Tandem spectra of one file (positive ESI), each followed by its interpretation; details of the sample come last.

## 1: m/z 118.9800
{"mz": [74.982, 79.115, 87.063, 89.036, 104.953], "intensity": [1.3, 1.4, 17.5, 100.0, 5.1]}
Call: Reads as inorganic or metal-containing ion. This scan alone may not settle the call. (p = 0.78). Eluted at 10.9 min.

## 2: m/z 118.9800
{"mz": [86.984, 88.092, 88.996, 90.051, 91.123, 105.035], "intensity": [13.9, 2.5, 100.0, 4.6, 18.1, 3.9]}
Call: Reads as inorganic or metal-containing ion. This scan alone may not settle the call. (p = 0.78). Eluted at 10.9 min.

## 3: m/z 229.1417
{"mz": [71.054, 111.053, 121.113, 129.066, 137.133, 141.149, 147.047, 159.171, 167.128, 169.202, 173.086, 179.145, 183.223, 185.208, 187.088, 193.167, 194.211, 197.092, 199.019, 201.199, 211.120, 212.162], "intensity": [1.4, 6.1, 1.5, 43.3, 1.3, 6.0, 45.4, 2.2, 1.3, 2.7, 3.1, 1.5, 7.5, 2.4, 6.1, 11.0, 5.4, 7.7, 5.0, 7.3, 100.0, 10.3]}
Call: Best ion formula, uncertain: C12H21O4+. This scan alone may not settle the call. Some main peaks are unassigned, so the spectrum may be mixed. Eluted at 11.0 min.

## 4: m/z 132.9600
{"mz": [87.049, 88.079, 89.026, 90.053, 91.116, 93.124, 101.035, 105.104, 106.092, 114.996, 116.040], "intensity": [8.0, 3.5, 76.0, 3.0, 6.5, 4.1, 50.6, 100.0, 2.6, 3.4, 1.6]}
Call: Reads as inorganic or metal-containing ion. This scan alone may not settle the call. (p = 0.78). Eluted at 10.9 min.

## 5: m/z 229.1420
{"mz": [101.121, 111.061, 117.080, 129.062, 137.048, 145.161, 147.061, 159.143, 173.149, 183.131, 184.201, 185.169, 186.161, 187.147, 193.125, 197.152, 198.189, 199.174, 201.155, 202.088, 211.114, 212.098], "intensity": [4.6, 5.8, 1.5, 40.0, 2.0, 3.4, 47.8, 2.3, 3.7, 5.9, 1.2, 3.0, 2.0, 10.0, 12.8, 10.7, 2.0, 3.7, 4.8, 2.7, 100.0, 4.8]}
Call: Best ion formula, uncertain: C12H21O4+. This scan alone may not settle the call. Some main peaks are unassigned, so the spectrum may be mixed. Eluted at 10.8 min.

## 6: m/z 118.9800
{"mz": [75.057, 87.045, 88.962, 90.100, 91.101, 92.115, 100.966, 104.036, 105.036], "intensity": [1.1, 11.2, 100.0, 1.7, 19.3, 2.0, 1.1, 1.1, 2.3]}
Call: Reads as inorganic or metal-containing ion. This scan alone may not settle the call. (p = 0.78). Eluted at 10.9 min.

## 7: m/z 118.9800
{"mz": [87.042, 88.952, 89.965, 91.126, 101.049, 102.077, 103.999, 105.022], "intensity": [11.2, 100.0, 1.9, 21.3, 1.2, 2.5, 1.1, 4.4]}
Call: Reads as inorganic or metal-containing ion. This scan alone may not settle the call. (p = 0.78). Eluted at 10.8 min.

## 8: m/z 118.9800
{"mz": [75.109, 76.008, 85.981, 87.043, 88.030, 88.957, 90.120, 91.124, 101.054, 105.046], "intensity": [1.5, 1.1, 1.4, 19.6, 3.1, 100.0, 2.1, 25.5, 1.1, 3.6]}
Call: Reads as inorganic or metal-containing ion. This scan alone may not settle the call. (p = 0.78). Eluted at 10.8 min.

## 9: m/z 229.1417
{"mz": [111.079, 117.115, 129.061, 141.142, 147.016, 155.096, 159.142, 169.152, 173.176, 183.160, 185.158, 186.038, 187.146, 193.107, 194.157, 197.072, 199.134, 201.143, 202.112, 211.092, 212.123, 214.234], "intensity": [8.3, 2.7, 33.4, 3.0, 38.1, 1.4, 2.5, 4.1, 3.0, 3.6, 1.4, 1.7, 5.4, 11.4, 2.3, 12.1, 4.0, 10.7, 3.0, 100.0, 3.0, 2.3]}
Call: Best ion formula, uncertain: C12H21O4+. This scan alone may not settle the call. Some main peaks are unassigned, so the spectrum may be mixed. Eluted at 10.9 min.

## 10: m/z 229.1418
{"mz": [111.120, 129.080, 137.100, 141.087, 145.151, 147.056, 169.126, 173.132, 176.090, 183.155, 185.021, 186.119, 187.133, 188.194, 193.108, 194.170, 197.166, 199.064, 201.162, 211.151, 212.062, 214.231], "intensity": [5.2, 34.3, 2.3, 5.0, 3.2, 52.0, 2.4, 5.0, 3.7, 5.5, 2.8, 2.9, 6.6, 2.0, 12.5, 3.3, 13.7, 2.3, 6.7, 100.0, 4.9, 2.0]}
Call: Best ion formula, uncertain: C12H21O4+. This scan alone may not settle the call. Some main peaks are unassigned, so the spectrum may be mixed. Eluted at 10.9 min.

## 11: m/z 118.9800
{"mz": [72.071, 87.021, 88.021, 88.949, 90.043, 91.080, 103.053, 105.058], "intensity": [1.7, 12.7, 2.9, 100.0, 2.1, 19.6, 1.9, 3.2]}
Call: Reads as inorganic or metal-containing ion. This scan alone may not settle the call. (p = 0.78). Eluted at 10.9 min.

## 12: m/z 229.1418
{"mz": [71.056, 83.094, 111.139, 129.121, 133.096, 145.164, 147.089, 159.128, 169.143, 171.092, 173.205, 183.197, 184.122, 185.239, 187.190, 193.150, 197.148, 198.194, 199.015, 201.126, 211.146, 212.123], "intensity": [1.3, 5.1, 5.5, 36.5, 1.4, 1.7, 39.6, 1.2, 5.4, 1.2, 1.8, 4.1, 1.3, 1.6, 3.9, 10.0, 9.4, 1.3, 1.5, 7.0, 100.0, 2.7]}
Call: Best ion formula, uncertain: C12H21O4+. This scan alone may not settle the call. Some main peaks are unassigned, so the spectrum may be mixed. Eluted at 10.8 min.

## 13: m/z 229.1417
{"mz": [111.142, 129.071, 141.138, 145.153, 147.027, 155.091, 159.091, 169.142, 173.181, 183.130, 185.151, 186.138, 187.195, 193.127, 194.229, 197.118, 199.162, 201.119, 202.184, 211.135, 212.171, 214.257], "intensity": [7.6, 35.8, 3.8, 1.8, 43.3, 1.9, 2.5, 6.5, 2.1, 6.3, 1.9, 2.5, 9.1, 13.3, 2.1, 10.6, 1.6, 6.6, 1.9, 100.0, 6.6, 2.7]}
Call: Best ion formula, uncertain: C12H21O4+. This scan alone may not settle the call. Eluted at 10.8 min.

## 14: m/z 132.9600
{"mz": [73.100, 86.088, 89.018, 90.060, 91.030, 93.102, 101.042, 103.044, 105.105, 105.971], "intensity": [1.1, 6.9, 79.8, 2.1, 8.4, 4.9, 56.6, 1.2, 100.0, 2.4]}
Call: Reads as inorganic or metal-containing ion. This scan alone may not settle the call. (p = 0.78). Eluted at 10.9 min.

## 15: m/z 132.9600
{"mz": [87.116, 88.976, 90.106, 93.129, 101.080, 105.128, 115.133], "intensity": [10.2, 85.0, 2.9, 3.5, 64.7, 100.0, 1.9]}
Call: Reads as inorganic or metal-containing ion. This scan alone may not settle the call. (p = 0.78). Eluted at 10.9 min.

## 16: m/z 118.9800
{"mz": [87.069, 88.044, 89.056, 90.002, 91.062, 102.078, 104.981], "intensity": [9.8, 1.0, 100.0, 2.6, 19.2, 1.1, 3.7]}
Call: Reads as inorganic or metal-containing ion. This scan alone may not settle the call. (p = 0.78). Eluted at 10.9 min.

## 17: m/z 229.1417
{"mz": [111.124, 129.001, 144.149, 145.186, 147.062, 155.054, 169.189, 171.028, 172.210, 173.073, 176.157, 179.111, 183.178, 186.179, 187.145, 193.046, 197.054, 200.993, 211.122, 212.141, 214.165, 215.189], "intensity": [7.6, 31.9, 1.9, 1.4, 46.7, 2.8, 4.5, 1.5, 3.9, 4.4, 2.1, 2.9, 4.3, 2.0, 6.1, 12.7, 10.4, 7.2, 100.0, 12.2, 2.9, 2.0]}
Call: Best ion formula, uncertain: C12H21O4+. This scan alone may not settle the call. Some main peaks are unassigned, so the spectrum may be mixed. Eluted at 10.9 min.

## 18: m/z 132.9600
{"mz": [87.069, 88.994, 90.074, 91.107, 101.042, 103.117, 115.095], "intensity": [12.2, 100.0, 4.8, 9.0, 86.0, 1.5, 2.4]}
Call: Reads as inorganic or metal-containing ion. This scan alone may not settle the call. (p = 0.78). Eluted at 10.9 min.

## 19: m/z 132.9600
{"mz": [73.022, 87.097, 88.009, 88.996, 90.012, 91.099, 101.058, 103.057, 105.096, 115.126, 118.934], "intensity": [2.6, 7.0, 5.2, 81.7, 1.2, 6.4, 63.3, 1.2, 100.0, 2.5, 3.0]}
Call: Reads as inorganic or metal-containing ion. This scan alone may not settle the call. (p = 0.78). Eluted at 10.8 min.

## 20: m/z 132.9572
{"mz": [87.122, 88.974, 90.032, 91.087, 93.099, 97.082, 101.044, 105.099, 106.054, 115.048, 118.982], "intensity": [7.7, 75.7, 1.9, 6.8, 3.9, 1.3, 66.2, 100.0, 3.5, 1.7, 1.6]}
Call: Reads as inorganic or metal-containing ion. This scan alone may not settle the call. (p = 0.53). Eluted at 10.8 min.

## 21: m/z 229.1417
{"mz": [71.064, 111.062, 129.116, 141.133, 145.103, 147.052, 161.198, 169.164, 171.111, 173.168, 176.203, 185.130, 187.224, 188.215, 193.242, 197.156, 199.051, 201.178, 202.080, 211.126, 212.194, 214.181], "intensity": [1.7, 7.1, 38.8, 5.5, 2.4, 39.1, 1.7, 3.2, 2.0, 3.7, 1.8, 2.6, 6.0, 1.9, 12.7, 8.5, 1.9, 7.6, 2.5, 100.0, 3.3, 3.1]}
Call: Best ion formula, uncertain: C12H21O4+. This scan alone may not settle the call. Some main peaks are unassigned, so the spectrum may be mixed. Eluted at 10.8 min.

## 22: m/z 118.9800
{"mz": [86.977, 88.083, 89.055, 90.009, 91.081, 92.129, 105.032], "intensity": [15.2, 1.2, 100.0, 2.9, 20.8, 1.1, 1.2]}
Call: Reads as inorganic or metal-containing ion. This scan alone may not settle the call. (p = 0.78). Eluted at 11.0 min.

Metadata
Organism: Homo sapiens
MS platform: LTQ Orbitrap Velos (Thermo Scientific)
Material: maternal plasma
Title: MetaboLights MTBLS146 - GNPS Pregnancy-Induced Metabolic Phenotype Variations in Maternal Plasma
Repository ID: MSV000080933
